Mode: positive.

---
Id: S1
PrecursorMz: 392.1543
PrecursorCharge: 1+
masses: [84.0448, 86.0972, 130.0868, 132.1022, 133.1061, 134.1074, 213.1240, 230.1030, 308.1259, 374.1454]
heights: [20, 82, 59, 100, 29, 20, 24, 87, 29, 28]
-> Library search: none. Formula: undetermined. Neutral losses: H2O to 374.1454, C6H10O5 to 230.1030. Low-mass fragments fit 132.1022 C6H14NO2+, 130.0868 C6H12NO2+, 86.0972 C5H12N+, 84.0448 C4H6NO+. Possible markers: 86.0972 (leucine or isoleucine immonium), 84.0448 (glutamate or glutamine fragment). RT = 4.0 min

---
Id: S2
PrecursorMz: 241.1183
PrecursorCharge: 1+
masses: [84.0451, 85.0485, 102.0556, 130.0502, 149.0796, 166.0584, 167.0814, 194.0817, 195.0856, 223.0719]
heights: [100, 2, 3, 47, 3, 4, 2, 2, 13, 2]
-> C11H17N2O4+; most likely C11H16N2O4 as [M+H]+. No structure assigned. (p = 0.74). RT = 4.0 min.
Annotated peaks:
- 130.0502 C5H8NO3+
- 84.0451 C4H6NO+

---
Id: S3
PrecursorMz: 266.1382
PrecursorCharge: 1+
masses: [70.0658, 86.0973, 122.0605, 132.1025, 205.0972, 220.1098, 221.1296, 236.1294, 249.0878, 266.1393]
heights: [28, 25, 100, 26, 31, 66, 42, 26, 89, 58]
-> Ion formula probably C14H20NO4+. (p = 0.84). RT = 4.0 min.
Annotated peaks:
- 266.1393 precursor
- 236.1294 C13H18NO3+ (loss of CH2O)
- 220.1098 C13H16O3+•
- 132.1025 C6H14NO2+
- 122.0605 C7H8NO+
- 86.0973 C5H12N+
- 70.0658 C4H8N+

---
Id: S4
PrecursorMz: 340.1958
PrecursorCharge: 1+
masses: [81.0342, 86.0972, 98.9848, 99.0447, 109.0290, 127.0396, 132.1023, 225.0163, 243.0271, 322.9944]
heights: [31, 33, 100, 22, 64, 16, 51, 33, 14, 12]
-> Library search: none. Formula: undetermined. Low-mass fragments fit 132.1023 C6H14NO2+, 127.0396 C6H7O3+, 109.0290 C6H5O2+, 99.0447 C5H7O2+, 86.0972 C5H12N+, 81.0342 C5H5O+. Possible markers: 86.0972 (leucine or isoleucine immonium). RT = 4.0 min

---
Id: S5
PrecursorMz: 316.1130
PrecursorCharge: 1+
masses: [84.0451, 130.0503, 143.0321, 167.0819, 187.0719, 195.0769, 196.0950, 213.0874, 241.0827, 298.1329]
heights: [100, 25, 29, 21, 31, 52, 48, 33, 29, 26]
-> C12H18N3O7+; most likely C12H17N3O7 as [M+H]+. No structure assigned. (p = 0.76). RT = 4.0 min.
Annotated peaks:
- 241.0827 C10H13N2O5+ (loss of C2H5NO2)
- 213.0874 C9H13N2O4+
- 195.0769 C9H11N2O3+
- 187.0719 C7H11N2O4+
- 167.0819 C8H11N2O2+
- 130.0503 C5H8NO3+
- 84.0451 C4H6NO+

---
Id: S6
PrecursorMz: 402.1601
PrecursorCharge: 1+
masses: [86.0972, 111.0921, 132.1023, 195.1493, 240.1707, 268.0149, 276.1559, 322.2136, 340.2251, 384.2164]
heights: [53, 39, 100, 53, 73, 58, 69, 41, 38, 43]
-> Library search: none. Formula: undetermined. Low-mass fragments fit 132.1023 C6H14NO2+, 111.0921 C6H11N2+, 86.0972 C5H12N+. Possible markers: 86.0972 (leucine or isoleucine immonium). RT = 4.0 min

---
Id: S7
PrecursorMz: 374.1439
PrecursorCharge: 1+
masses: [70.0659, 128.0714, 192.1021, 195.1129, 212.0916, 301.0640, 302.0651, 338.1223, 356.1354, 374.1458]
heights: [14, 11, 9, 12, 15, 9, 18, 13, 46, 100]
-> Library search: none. Formula: undetermined. Neutral losses: H2O to 356.1354, C6H10O5 to 212.0916. Low-mass fragments fit 128.0714 C6H10NO2+, 70.0659 C4H8N+. Possible markers: 70.0659 (proline immonium). RT = 4.0 min

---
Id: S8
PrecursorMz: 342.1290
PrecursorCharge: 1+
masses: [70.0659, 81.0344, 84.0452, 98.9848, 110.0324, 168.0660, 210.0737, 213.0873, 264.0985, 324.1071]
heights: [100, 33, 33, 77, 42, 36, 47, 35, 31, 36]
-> C14H20N3O7+; most likely C14H19N3O7 as [M+H]+. No structure assigned. (p = 0.73). RT = 4.0 min.
Annotated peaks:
- 264.0985 C12H14N3O4+ (loss of C2H6O3)
- 213.0873 C9H13N2O4+
- 210.0737 C5H12N3O6+
- 168.0660 C8H10NO3+
- 84.0452 C4H6NO+
- 81.0344 C5H5O+
- 70.0659 C4H8N+

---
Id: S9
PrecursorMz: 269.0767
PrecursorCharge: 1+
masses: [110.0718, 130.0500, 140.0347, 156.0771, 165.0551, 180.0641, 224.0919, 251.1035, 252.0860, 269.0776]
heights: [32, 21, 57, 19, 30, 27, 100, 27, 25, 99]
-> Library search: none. Formula: undetermined. Neutral losses: C5H7NO3 to 140.0347. Low-mass fragments fit 140.0347 C6H6NO3+, 130.0500 C5H8NO3+, 110.0718 C5H8N3+. Possible markers: 110.0718 (histidine immonium). RT = 4.0 min

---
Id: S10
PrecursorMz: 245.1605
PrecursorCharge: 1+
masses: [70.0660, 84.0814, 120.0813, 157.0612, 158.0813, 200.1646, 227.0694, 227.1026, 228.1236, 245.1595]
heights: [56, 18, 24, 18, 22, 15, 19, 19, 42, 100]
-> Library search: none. Tentative formulas, best first: C10H21N4O3+ (77% of fragment height). Low-mass fragments fit 157.0612 C6H9N2O3+, 84.0814 C5H10N+, 70.0660 C4H8N+. Possible markers: 84.0814 (lysine or pipecolate immonium), 70.0660 (proline immonium). RT = 4.0 min

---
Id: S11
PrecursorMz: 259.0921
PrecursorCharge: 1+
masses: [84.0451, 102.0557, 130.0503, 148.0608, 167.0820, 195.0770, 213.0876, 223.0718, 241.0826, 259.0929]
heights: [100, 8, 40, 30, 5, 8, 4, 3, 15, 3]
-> [M+H-H2O]+ of C10H16N2O7; a weak lead is Glu-glu, NC(CCC(=O)O)C(=O)NC(CCC(=O)O)C(=O)O or something close to it. Likely class: Carboxylic acids and derivatives. (p = 0.54). RT = 4.0 min.
Ranked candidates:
- Glu-glu, NC(CCC(=O)O)C(=O)NC(CCC(=O)O)C(=O)O as [M+H-H2O]+: 54%
- PyroGlu-Glu, O=C(O)CCC(NC(=O)C1CCC(=O)N1)C(=O)O as [M+H]+: 17%
- .gamma.-Glutamyl-L-glutamic Acid, NC(CCC(=O)NC(CCC(=O)O)C(=O)O)C(=O)O as [M+H-H2O]+: 8%
- not listed: 21%
Annotated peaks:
- 259.0929 precursor
- 241.0826 C10H13N2O5+ (loss of H2O)
- 213.0876 C9H13N2O4+ (loss of CH2O2)
- 195.0770 C9H11N2O3+ (loss of CH2O2 + H2O)
- 167.0820 C8H11N2O2+ (loss of C2H4O4)
- 148.0608 C5H10NO4+
- 130.0503 C5H8NO3+
- 102.0557 C4H8NO2+
- 84.0451 C4H6NO+

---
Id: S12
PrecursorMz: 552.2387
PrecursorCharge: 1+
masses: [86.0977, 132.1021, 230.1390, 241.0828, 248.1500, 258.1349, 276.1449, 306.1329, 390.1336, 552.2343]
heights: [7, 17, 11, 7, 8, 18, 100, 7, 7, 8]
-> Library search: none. Tentative formulas, best first: C22H38N3O13+ (88% of fragment height). Low-mass fragments fit 132.1021 C6H14NO2+. RT = 4.0 min

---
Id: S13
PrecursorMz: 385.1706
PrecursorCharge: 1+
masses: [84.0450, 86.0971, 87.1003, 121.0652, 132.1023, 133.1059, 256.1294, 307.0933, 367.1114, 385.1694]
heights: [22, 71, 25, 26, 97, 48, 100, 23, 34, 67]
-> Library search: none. Formula: undetermined. Neutral losses: C5H7NO3 to 256.1294. Low-mass fragments fit 132.1023 C6H14NO2+, 121.0652 C8H9O+, 86.0971 C5H12N+, 84.0450 C4H6NO+. Possible markers: 86.0971 (leucine or isoleucine immonium), 84.0450 (glutamate or glutamine fragment). RT = 4.0 min

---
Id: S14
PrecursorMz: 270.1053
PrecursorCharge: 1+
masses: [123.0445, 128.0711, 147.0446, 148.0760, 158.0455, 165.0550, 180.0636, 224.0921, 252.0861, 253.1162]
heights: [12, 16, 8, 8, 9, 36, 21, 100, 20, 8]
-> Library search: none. Formula: undetermined. Low-mass fragments fit 158.0455 C6H8NO4+, 128.0711 C6H10NO2+. RT = 4.0 min

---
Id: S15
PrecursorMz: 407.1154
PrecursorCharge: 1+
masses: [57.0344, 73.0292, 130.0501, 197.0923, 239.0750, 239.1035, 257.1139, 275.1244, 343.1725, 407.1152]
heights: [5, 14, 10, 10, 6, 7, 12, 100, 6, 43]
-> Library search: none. Formula: undetermined. Low-mass fragments fit 130.0501 C5H8NO3+, 73.0292 C3H5O2+. RT = 4.0 min

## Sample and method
Source given for the study: cereal vinegar sediment (food)
MS platform: Q Exactive HF-X
Method: positive mode, HSS T3, Q Exactive HF-X
Extract: 80% methanol
Material: cereal vinegar sediment
Study: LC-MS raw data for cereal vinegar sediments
